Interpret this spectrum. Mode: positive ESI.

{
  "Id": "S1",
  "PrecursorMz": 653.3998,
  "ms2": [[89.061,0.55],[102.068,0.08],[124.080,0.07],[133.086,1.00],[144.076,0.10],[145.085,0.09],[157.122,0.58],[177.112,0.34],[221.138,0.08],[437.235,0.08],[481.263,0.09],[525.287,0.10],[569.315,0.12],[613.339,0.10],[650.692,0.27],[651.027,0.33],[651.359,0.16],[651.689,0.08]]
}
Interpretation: Fragments with one fitting formula: 144.076 C5H10N3O2+. tR 351 s.

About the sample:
Source given for the study: food metagenome
MS platform: maXis
Method: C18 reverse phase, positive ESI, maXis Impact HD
Extract: ethanol-water
Project: GFOP - Food - Plate1-26;28
